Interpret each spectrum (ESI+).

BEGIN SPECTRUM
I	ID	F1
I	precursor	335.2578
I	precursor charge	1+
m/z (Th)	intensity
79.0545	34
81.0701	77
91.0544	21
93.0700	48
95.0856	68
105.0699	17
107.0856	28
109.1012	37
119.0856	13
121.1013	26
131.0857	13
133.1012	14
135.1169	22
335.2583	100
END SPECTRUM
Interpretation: A weak lead: MG 18:3, C21H36O4, [M+H-H2O]+. Eluted at 13.0 min.
Assigned peaks: m/z 79.0545 C6H7+; m/z 81.0701 C6H9+; m/z 91.0544 C7H7+; m/z 93.0700 C7H9+; m/z 95.0856 C7H11+; m/z 105.0699 C8H9+; m/z 107.0856 C8H11+; m/z 109.1012 C8H13+; m/z 119.0856 C9H11+; m/z 121.1013 C9H13+; m/z 131.0857 C10H11+; m/z 133.1012 C10H13+; m/z 135.1169 C10H15+; m/z 335.2583 C21H35O3+ precursor

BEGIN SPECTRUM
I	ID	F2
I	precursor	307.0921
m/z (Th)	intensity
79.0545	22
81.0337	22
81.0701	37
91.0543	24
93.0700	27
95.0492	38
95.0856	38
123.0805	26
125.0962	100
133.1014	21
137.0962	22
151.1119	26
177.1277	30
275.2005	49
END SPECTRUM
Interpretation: Ion C14H15N2O6+, likely [M+H]+ of C14H14N2O6; structure open. A better scan would help confirm this. Eluted at 13.0 min.
Assigned peaks: m/z 79.0545 C6H7+; m/z 81.0337 C5H5O+; m/z 81.0701 C6H9+; m/z 91.0543 C7H7+; m/z 93.0700 C7H9+; m/z 95.0492 C6H7O+; m/z 95.0856 C7H11+; m/z 123.0805 C8H11O+; m/z 133.1014 C10H13+

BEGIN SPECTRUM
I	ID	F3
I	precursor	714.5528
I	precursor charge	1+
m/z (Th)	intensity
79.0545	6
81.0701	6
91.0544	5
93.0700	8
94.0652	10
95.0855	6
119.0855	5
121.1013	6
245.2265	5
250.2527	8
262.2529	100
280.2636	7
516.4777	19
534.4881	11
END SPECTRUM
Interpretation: A weak lead: HexCer 34:2;O3, C40H75NO9, [M+H]+. Eluted at 13.4 min.
Assigned peaks: m/z 79.0545 C6H7+; m/z 81.0701 C6H9+; m/z 91.0544 C7H7+; m/z 93.0700 C7H9+; m/z 94.0652 C6H8N+; m/z 95.0855 C7H11+; m/z 119.0855 C9H11+; m/z 121.1013 C9H13+; m/z 245.2265 C18H29+; m/z 250.2527 C17H32N+; m/z 262.2529 C18H32N+; m/z 280.2636 C18H34NO+; m/z 516.4777 C34H62NO2+; m/z 534.4881 C34H64NO3+

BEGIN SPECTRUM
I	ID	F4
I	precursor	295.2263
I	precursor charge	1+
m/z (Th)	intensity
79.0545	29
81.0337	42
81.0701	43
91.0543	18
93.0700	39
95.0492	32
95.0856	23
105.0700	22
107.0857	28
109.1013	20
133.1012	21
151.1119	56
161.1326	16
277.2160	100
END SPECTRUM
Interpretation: Likely the lipid FA 18:3;O (C18H30O3, [M+H]+). Eluted at 12.6 min.
Assigned peaks: m/z 79.0545 C6H7+; m/z 81.0337 C5H5O+; m/z 81.0701 C6H9+; m/z 91.0543 C7H7+; m/z 93.0700 C7H9+; m/z 95.0492 C6H7O+; m/z 95.0856 C7H11+; m/z 105.0700 C8H9+; m/z 107.0857 C8H11+; m/z 109.1013 C8H13+; m/z 133.1012 C10H13+; m/z 151.1119 C10H15O+; m/z 161.1326 C12H17+; m/z 277.2160 C18H29O2+ (loss of H2O)

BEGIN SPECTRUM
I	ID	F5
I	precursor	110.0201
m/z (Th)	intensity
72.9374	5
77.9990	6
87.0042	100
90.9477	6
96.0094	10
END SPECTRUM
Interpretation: Reads as magnesium adduct ion (MgC2H4N3O+). Eluted at 13.1 min.

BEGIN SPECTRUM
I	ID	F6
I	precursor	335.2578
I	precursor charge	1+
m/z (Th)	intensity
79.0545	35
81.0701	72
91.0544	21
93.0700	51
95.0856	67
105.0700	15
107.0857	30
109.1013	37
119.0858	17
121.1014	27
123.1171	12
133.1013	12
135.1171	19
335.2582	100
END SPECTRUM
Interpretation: A weak lead: MG 18:3, C21H36O4, [M+H-H2O]+. Eluted at 13.2 min.
Assigned peaks: m/z 79.0545 C6H7+; m/z 81.0701 C6H9+; m/z 91.0544 C7H7+; m/z 93.0700 C7H9+; m/z 95.0856 C7H11+; m/z 105.0700 C8H9+; m/z 107.0857 C8H11+; m/z 109.1013 C8H13+; m/z 119.0858 C9H11+; m/z 121.1014 C9H13+; m/z 123.1171 C9H15+; m/z 133.1013 C10H13+; m/z 135.1171 C10H15+; m/z 335.2582 C21H35O3+ precursor

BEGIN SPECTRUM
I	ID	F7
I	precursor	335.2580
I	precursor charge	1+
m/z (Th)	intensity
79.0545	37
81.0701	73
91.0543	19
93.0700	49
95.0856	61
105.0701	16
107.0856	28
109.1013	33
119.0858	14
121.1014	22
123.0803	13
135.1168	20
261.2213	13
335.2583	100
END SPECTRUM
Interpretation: A weak lead: MG 18:3, C21H36O4, [M+H-H2O]+. Eluted at 12.0 min.
Assigned peaks: m/z 79.0545 C6H7+; m/z 81.0701 C6H9+; m/z 91.0543 C7H7+; m/z 93.0700 C7H9+; m/z 95.0856 C7H11+; m/z 105.0701 C8H9+; m/z 107.0856 C8H11+; m/z 109.1013 C8H13+; m/z 119.0858 C9H11+; m/z 121.1014 C9H13+; m/z 123.0803 C8H11O+; m/z 135.1168 C10H15+; m/z 261.2213 C18H29O+ (loss of C3H6O2); m/z 335.2583 C21H35O3+ precursor

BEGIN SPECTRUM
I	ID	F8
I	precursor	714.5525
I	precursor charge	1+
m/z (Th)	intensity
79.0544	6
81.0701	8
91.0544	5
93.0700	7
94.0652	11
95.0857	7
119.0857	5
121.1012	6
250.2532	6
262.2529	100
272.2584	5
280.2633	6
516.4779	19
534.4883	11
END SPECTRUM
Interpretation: A weak lead: HexCer 34:2;O3, C40H75NO9, [M+H]+. Eluted at 13.1 min.
Assigned peaks: m/z 79.0544 C6H7+; m/z 81.0701 C6H9+; m/z 91.0544 C7H7+; m/z 93.0700 C7H9+; m/z 94.0652 C6H8N+; m/z 95.0857 C7H11+; m/z 119.0857 C9H11+; m/z 121.1012 C9H13+; m/z 250.2532 C17H32N+; m/z 262.2529 C18H32N+; m/z 272.2584 C16H34NO2+; m/z 280.2633 C18H34NO+; m/z 516.4779 C34H62NO2+; m/z 534.4883 C34H64NO3+

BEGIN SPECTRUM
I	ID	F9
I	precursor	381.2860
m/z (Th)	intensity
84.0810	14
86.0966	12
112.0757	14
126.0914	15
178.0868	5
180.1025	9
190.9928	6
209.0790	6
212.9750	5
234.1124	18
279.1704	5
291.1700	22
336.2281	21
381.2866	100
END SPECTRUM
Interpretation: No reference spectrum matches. Candidate ion formulas, none certain: C20H37N4O3+, score 0.09. Precursor loses C2H7N to 336.2281. By mass alone: 126.0914 C7H12NO+, 112.0757 C6H10NO+, 86.0966 C5H12N+, 84.0810 C5H10N+. Eluted at 13.2 min.

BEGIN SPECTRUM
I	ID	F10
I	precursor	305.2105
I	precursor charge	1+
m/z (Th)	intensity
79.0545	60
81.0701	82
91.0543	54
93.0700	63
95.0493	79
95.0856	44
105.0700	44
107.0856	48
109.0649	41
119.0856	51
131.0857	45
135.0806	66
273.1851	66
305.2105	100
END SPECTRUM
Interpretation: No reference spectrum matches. No confident formula. Precursor loses CH4O to 273.1851. By mass alone: 135.0806 C9H11O+, 131.0857 C10H11+, 119.0856 C9H11+, 109.0649 C7H9O+, 107.0856 C8H11+, 105.0700 C8H9+, 95.0856 C7H11+, 95.0493 C6H7O+, 93.0700 C7H9+, 91.0543 C7H7+, 81.0701 C6H9+, 79.0545 C6H7+. Eluted at 11.8 min.

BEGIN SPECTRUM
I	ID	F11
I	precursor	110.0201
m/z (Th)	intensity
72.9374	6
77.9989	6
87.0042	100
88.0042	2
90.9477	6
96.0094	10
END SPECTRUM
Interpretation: Reads as magnesium adduct ion (MgC2H4N3O+). Eluted at 12.6 min.

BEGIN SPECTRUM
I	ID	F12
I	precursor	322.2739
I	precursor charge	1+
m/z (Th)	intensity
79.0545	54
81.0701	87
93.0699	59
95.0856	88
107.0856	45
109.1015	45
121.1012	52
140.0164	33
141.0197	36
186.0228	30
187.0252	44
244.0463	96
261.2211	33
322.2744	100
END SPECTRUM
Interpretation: The ion is C20H36NO2+. Eluted at 12.8 min.
Possible structures for C20H35NO2 [M+H]+ (probability): rosiptor, C=C1CCC2C(CN)C(C3(C)CCC(O)CC3CO)CCC12C 10%; C=C1CCC2C(CO)C(C3(C)CCC(O)CC3CN)CCC12C 6%; C=C1CCC2C(CO)C(C3(C)CCC(N)CC3CO)CCC12C 6%; CC1=CCC2C(CN)C(C3(C)CCC(O)CC3CO)CCC12C 3%; not listed 75%
Assigned peaks: m/z 79.0545 C6H7+; m/z 81.0701 C6H9+; m/z 93.0699 C7H9+; m/z 95.0856 C7H11+; m/z 107.0856 C8H11+; m/z 109.1015 C8H13+; m/z 121.1012 C9H13+; m/z 261.2211 C18H29O+ (loss of C2H7NO); m/z 322.2744 C20H36NO2+ precursor

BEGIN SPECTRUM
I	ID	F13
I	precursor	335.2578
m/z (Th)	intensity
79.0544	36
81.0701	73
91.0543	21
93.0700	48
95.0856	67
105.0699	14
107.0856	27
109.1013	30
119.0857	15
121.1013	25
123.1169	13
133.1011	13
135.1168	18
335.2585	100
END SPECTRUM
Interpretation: A weak lead: MG 18:3, C21H36O4, [M+H-H2O]+. Eluted at 12.1 min.
Assigned peaks: m/z 79.0544 C6H7+; m/z 81.0701 C6H9+; m/z 91.0543 C7H7+; m/z 93.0700 C7H9+; m/z 95.0856 C7H11+; m/z 105.0699 C8H9+; m/z 107.0856 C8H11+; m/z 109.1013 C8H13+; m/z 119.0857 C9H11+; m/z 121.1013 C9H13+; m/z 123.1169 C9H15+; m/z 133.1011 C10H13+; m/z 135.1168 C10H15+; m/z 335.2585 C21H35O3+ precursor

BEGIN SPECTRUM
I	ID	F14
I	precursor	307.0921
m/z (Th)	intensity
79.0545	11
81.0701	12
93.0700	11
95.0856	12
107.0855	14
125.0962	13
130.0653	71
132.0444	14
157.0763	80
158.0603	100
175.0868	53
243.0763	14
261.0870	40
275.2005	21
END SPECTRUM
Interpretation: Ion C14H15N2O6+, likely [M+H]+ of C14H14N2O6; structure open. A better scan would help confirm this. Eluted at 13.3 min.
Assigned peaks: m/z 79.0545 C6H7+; m/z 81.0701 C6H9+; m/z 93.0700 C7H9+; m/z 95.0856 C7H11+; m/z 107.0855 C8H11+; m/z 130.0653 C9H8N+; m/z 132.0444 C8H6NO+; m/z 157.0763 C10H9N2+; m/z 158.0603 C10H8NO+; m/z 175.0868 C10H11N2O+; m/z 243.0763 C13H11N2O3+ (loss of CH2O2 + H2O); m/z 261.0870 C13H13N2O4+ (loss of CH2O2)

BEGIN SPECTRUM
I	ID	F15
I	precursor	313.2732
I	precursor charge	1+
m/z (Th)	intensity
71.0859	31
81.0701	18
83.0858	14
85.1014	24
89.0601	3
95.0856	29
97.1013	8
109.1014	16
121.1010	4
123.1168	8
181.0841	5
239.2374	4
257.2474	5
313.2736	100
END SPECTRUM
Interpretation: Likely the lipid MG 16:0 (C19H38O4, [M+H-H2O]+). Eluted at 13.1 min.
Assigned peaks: m/z 71.0859 C5H11+; m/z 81.0701 C6H9+; m/z 83.0858 C6H11+; m/z 85.1014 C6H13+; m/z 95.0856 C7H11+; m/z 97.1013 C7H13+; m/z 109.1014 C8H13+; m/z 121.1010 C9H13+; m/z 123.1168 C9H15+; m/z 239.2374 C16H31O+ (loss of C3H6O2); m/z 257.2474 C16H33O2+ (loss of C3H4O); m/z 313.2736 C19H37O3+ precursor

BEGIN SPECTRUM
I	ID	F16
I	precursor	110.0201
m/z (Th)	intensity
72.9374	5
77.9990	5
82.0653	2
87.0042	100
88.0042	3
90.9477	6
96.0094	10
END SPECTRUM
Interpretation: Reads as magnesium adduct ion (MgC2H4N3O+). Eluted at 12.3 min.

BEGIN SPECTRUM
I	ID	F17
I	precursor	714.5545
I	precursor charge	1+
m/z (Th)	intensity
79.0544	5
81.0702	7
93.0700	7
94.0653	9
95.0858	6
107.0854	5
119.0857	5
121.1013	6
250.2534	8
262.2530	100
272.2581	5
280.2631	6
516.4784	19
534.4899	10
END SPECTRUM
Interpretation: A weak lead: HexCer 34:2;O3, C40H75NO9, [M+H]+. Eluted at 13.5 min.
Assigned peaks: m/z 79.0544 C6H7+; m/z 81.0702 C6H9+; m/z 93.0700 C7H9+; m/z 94.0653 C6H8N+; m/z 95.0858 C7H11+; m/z 107.0854 C8H11+; m/z 119.0857 C9H11+; m/z 121.1013 C9H13+; m/z 250.2534 C17H32N+; m/z 262.2530 C18H32N+; m/z 272.2581 C16H34NO2+; m/z 280.2631 C18H34NO+; m/z 516.4784 C34H62NO2+; m/z 534.4899 C34H64NO3+

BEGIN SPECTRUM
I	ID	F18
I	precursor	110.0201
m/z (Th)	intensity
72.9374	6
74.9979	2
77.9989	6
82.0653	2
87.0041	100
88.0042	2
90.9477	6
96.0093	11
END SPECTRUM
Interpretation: Reads as magnesium adduct ion (MgC2H4N3O+). Eluted at 12.0 min.

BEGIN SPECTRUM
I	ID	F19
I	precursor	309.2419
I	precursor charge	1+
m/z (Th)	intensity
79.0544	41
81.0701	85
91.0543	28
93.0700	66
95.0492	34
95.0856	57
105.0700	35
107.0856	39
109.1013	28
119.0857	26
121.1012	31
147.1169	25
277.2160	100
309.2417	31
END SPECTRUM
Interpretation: Likely the lipid FA 18:3;O methyl ester (C19H32O3, [M+H]+). Eluted at 12.4 min.
Assigned peaks: m/z 79.0544 C6H7+; m/z 81.0701 C6H9+; m/z 91.0543 C7H7+; m/z 93.0700 C7H9+; m/z 95.0492 C6H7O+; m/z 95.0856 C7H11+; m/z 105.0700 C8H9+; m/z 107.0856 C8H11+; m/z 109.1013 C8H13+; m/z 119.0857 C9H11+; m/z 121.1012 C9H13+; m/z 147.1169 C11H15+; m/z 277.2160 C18H29O2+ (loss of CH4O); m/z 309.2417 C19H33O3+ precursor

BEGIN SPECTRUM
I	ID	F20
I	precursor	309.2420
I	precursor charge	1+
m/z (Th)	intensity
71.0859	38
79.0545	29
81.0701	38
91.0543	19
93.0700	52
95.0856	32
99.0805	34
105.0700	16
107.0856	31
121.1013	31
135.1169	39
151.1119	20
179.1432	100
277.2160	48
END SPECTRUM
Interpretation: A weak lead: FA 18:3;O methyl ester, C19H32O3, [M+H]+. Eluted at 13.4 min.
Assigned peaks: m/z 71.0859 C5H11+; m/z 79.0545 C6H7+; m/z 81.0701 C6H9+; m/z 91.0543 C7H7+; m/z 93.0700 C7H9+; m/z 95.0856 C7H11+; m/z 99.0805 C6H11O+; m/z 105.0700 C8H9+; m/z 107.0856 C8H11+; m/z 121.1013 C9H13+; m/z 135.1169 C10H15+; m/z 151.1119 C10H15O+; m/z 179.1432 C12H19O+; m/z 277.2160 C18H29O2+ (loss of CH4O)

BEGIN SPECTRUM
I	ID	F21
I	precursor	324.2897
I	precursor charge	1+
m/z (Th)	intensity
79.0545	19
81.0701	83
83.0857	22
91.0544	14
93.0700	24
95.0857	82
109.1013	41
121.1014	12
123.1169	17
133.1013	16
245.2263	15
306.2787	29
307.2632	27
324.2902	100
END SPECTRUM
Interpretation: Ion C20H38NO2+, likely [M+H]+ of C20H37NO2; structure open. Eluted at 13.3 min.
Assigned peaks: m/z 79.0545 C6H7+; m/z 81.0701 C6H9+; m/z 83.0857 C6H11+; m/z 91.0544 C7H7+; m/z 93.0700 C7H9+; m/z 95.0857 C7H11+; m/z 109.1013 C8H13+; m/z 121.1014 C9H13+; m/z 123.1169 C9H15+; m/z 133.1013 C10H13+; m/z 245.2263 C18H29+ (loss of C2H9NO2); m/z 306.2787 C20H36NO+ (loss of H2O); m/z 307.2632 C20H35O2+ (loss of NH3); m/z 324.2902 C20H38NO2+ precursor

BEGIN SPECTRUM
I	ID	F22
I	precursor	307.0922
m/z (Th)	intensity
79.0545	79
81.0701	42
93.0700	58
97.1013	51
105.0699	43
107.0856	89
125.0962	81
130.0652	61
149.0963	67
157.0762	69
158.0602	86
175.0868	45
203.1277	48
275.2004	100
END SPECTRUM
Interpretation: Ion C14H15N2O6+, likely [M+H]+ of C14H14N2O6; structure open. A better scan would help confirm this. Eluted at 13.2 min.
Assigned peaks: m/z 79.0545 C6H7+; m/z 81.0701 C6H9+; m/z 93.0700 C7H9+; m/z 105.0699 C8H9+; m/z 107.0856 C8H11+; m/z 130.0652 C9H8N+; m/z 149.0963 C10H13O+; m/z 157.0762 C10H9N2+; m/z 158.0602 C10H8NO+; m/z 175.0868 C10H11N2O+

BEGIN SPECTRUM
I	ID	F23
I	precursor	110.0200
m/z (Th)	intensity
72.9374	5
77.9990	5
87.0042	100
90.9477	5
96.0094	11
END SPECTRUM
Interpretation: Reads as magnesium adduct ion (MgC2H4N3O+). Eluted at 13.4 min.

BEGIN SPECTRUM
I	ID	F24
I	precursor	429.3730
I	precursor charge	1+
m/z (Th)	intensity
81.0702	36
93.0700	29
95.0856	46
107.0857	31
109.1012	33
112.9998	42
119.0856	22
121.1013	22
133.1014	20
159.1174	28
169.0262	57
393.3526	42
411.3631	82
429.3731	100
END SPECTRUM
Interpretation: Ion C29H49O2+, likely [M+H]+ of C29H48O2; structure open. Eluted at 12.7 min.
Assigned peaks: m/z 81.0702 C6H9+; m/z 93.0700 C7H9+; m/z 95.0856 C7H11+; m/z 107.0857 C8H11+; m/z 109.1012 C8H13+; m/z 119.0856 C9H11+; m/z 121.1013 C9H13+; m/z 133.1014 C10H13+; m/z 159.1174 C12H15+; m/z 393.3526 C29H45+ (loss of 2 H2O); m/z 411.3631 C29H47O+ (loss of H2O); m/z 429.3731 C29H49O2+ precursor

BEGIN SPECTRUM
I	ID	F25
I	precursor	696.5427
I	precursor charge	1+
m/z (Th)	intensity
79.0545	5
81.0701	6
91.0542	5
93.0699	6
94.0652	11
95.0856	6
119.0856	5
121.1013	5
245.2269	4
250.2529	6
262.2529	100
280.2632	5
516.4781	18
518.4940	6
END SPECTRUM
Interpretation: A weak lead: HexCer 34:3;O2, C40H73NO8, [M+H]+. Eluted at 13.1 min.
Assigned peaks: m/z 79.0545 C6H7+; m/z 81.0701 C6H9+; m/z 91.0542 C7H7+; m/z 93.0699 C7H9+; m/z 94.0652 C6H8N+; m/z 95.0856 C7H11+; m/z 119.0856 C9H11+; m/z 121.1013 C9H13+; m/z 245.2269 C18H29+; m/z 250.2529 C17H32N+; m/z 262.2529 C18H32N+; m/z 280.2632 C18H34NO+; m/z 516.4781 C34H62NO2+; m/z 518.4940 C34H64NO2+

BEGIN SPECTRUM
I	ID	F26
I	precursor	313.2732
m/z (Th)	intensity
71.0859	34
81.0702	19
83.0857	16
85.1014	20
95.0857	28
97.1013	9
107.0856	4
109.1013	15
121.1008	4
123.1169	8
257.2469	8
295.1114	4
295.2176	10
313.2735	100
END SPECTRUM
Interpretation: Likely the lipid MG 16:0 (C19H38O4, [M+H-H2O]+). Eluted at 11.9 min.
Assigned peaks: m/z 71.0859 C5H11+; m/z 81.0702 C6H9+; m/z 83.0857 C6H11+; m/z 85.1014 C6H13+; m/z 95.0857 C7H11+; m/z 97.1013 C7H13+; m/z 107.0856 C8H11+; m/z 109.1013 C8H13+; m/z 121.1008 C9H13+; m/z 123.1169 C9H15+; m/z 257.2469 C16H33O2+ (loss of C3H4O); m/z 313.2735 C19H37O3+ precursor

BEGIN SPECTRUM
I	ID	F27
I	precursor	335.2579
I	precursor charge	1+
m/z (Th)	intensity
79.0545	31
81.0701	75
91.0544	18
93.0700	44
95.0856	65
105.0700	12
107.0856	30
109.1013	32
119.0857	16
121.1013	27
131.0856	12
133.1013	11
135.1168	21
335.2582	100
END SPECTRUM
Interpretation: A weak lead: MG 18:3, C21H36O4, [M+H-H2O]+. Eluted at 12.4 min.
Assigned peaks: m/z 79.0545 C6H7+; m/z 81.0701 C6H9+; m/z 91.0544 C7H7+; m/z 93.0700 C7H9+; m/z 95.0856 C7H11+; m/z 105.0700 C8H9+; m/z 107.0856 C8H11+; m/z 109.1013 C8H13+; m/z 119.0857 C9H11+; m/z 121.1013 C9H13+; m/z 131.0856 C10H11+; m/z 133.1013 C10H13+; m/z 135.1168 C10H15+; m/z 335.2582 C21H35O3+ precursor

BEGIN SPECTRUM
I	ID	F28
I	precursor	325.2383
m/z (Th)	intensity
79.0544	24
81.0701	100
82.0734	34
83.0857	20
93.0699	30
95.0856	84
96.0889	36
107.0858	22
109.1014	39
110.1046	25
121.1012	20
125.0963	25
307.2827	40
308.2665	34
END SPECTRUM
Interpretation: Ion C19H33O4+, likely [M+H]+ of C19H32O4; structure open. A better scan would help confirm this. Eluted at 13.2 min.
Assigned peaks: m/z 79.0544 C6H7+; m/z 81.0701 C6H9+; m/z 83.0857 C6H11+; m/z 93.0699 C7H9+; m/z 95.0856 C7H11+; m/z 107.0858 C8H11+; m/z 109.1014 C8H13+; m/z 121.1012 C9H13+; m/z 125.0963 C8H13O+

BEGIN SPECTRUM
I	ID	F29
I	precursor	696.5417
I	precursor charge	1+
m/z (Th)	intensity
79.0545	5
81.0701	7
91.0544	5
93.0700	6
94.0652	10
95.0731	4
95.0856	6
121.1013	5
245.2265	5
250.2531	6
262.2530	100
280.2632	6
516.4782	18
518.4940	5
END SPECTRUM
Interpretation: A weak lead: HexCer 34:3;O2, C40H73NO8, [M+H]+. Eluted at 13.3 min.
Assigned peaks: m/z 79.0545 C6H7+; m/z 81.0701 C6H9+; m/z 91.0544 C7H7+; m/z 93.0700 C7H9+; m/z 94.0652 C6H8N+; m/z 95.0856 C7H11+; m/z 121.1013 C9H13+; m/z 245.2265 C18H29+; m/z 250.2531 C17H32N+; m/z 262.2530 C18H32N+; m/z 280.2632 C18H34NO+; m/z 516.4782 C34H62NO2+; m/z 518.4940 C34H64NO2+

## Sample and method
Sample origin: Solanum lycopersicum
Mass spectrometer: Q Exactive
Sample metadata: extract: methanol-water (1:1); method: Scherzo column, positive ESI, Q Exactive; material: Endocarp
Study: Tomato Endophyte Positive Mode
